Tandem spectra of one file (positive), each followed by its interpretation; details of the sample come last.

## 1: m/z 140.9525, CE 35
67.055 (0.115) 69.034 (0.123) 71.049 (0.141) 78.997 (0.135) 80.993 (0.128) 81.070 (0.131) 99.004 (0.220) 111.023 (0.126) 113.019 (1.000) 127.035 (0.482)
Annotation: No formula scored well. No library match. The spectrum may be mixed. RT = 12.2 min

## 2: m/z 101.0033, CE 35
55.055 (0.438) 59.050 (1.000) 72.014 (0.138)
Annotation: The ion is C2H6NaOS+. Another ion of the same compound would help confirm this. Much of the strong signal is not assigned to this ion. The spectrum may be mixed. RT = 12.1 min

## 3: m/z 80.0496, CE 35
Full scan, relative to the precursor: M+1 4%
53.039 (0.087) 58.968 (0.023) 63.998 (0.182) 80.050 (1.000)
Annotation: Ion formula probably C5H6N+. RT = 12.1 min

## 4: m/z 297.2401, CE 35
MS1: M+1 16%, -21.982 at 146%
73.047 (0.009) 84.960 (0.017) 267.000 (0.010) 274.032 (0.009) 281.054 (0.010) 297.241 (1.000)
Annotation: The ion is C16H34NaO3+. Another ion of the same compound would help confirm this. RT = 12.1 min

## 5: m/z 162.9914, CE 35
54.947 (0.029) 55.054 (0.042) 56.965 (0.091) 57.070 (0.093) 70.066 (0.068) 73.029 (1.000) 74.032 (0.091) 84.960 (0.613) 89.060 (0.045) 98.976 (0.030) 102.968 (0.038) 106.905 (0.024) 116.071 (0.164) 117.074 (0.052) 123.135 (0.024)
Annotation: No formula scored well. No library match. The spectrum may be mixed. RT = 12.2 min

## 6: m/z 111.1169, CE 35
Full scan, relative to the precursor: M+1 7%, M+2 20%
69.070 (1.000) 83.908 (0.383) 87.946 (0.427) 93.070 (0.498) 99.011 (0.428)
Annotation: The ion is C8H15+. RT = 12.1 min

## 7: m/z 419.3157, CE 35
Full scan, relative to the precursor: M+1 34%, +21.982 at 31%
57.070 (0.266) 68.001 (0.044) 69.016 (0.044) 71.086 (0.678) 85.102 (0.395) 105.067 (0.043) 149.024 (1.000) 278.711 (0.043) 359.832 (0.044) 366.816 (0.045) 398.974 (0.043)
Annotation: Tentative formulas, best first: C26H43O4+ (score 0.83, explains 67%). If right, neutral C26H42O4, [M+H]+. If C26H43O4+: peaks explained: 149.024 C8H5O3+, 85.102 C6H13+, 71.086 C5H11+, 57.070 C4H9+. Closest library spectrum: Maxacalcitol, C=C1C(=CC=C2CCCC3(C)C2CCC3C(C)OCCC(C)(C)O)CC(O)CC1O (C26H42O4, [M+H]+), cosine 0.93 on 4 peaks; too weak to name it. RT = 12.2 min

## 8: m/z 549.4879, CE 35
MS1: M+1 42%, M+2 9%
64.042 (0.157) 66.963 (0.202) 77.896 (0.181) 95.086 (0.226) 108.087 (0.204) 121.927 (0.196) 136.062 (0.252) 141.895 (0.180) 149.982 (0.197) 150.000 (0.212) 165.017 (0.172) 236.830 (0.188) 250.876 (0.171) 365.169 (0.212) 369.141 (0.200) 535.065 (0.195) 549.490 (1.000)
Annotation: Ion formula probably C35H65O4+. This scan alone may not settle the call. Much of the strong signal is not assigned to this ion. RT = 12.1 min

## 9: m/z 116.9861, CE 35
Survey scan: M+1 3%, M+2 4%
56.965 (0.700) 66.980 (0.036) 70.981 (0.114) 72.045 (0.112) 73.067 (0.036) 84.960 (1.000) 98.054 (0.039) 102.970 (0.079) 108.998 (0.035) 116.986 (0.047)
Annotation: Reads as inorganic or metal-containing ion. RT = 12.1 min

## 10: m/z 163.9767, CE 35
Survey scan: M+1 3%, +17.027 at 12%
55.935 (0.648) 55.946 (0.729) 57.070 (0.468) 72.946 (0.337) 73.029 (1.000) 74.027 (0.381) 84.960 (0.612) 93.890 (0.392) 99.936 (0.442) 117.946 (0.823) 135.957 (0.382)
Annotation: Reads as inorganic or metal-containing ion. This scan alone may not settle the call. RT = 12.1 min

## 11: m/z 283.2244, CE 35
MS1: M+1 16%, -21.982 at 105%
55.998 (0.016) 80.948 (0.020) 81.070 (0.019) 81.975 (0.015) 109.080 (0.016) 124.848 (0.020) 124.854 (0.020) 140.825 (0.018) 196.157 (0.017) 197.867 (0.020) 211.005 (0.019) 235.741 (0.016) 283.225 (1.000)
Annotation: The ion is C15H32NaO3+. Another ion of the same compound would help confirm this. RT = 12.1 min

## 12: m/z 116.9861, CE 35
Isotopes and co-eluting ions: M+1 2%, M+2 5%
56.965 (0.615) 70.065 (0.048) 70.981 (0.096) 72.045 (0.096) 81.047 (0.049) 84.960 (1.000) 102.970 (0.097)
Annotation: Reads as inorganic or metal-containing ion. RT = 12.2 min

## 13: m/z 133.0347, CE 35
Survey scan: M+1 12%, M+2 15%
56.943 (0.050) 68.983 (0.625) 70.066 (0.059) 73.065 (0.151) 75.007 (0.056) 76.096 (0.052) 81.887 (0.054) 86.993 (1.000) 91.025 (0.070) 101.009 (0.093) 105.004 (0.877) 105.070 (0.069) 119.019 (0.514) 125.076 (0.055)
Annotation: Probably not a sample metabolite as such: magnesium adduct ion, MgC3H9O4+. RT = 12.1 min

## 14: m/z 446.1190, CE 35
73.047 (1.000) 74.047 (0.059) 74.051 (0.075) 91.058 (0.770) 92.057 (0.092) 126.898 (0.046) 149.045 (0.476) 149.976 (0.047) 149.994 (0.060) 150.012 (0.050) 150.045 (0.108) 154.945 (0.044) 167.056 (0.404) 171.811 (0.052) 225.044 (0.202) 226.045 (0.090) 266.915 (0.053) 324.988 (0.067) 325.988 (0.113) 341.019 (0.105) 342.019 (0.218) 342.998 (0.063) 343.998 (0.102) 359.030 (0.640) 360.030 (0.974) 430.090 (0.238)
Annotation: Reads as siloxane background ion. RT = 12.2 min

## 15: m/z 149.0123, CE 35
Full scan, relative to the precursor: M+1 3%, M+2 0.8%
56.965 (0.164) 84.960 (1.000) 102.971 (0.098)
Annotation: Probably not a sample metabolite as such: calcium adduct ion, CaC3H9O4+. RT = 12.1 min

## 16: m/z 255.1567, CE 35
57.070 (0.087)(C4H9+) 69.070 (0.067)(C5H9+) 79.055 (0.028)(C6H7+) 81.070 (0.038)(C6H9+) 83.086 (0.036)(C6H11+) 84.960 (0.111) 95.086 (0.060)(C7H11+) 130.160 (0.039) 135.117 (0.037)(C10H15+) 213.111 (0.047)(C9H18NaO4+) 224.833 (0.037) 241.076 (0.037) 255.158 (1.000)(C12H24NaO4+ (precursor))
Annotation: Ion formula probably C12H24NaO4+. The spectrum may be mixed. RT = 12.1 min

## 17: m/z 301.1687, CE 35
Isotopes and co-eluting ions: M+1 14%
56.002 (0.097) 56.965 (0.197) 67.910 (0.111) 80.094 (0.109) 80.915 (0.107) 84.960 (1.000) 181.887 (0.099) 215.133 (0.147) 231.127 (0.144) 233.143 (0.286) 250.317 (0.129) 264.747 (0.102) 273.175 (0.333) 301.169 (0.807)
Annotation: Probably not a sample metabolite as such: calcium adduct ion, CaC14H29O4+. RT = 12.1 min

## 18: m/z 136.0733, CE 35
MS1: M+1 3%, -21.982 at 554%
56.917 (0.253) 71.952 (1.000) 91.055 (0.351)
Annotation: The ion is C6H11NNaO+. Another ion of the same compound would help confirm this. RT = 12.1 min

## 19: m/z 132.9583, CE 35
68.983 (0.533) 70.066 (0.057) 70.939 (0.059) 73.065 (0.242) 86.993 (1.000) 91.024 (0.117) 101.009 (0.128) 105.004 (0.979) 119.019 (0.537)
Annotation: No formula scored well. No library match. The spectrum may be mixed. RT = 12.2 min

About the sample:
Source: Vibrio cholerae
Mass spectrometer: Thermo Fusion Orbitrap
Study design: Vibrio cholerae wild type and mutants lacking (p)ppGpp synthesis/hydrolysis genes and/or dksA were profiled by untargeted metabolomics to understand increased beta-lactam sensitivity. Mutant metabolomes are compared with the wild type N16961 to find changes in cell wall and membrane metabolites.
Method: rp pos
Strain: N16961 background
Material: bacterial cells
Sample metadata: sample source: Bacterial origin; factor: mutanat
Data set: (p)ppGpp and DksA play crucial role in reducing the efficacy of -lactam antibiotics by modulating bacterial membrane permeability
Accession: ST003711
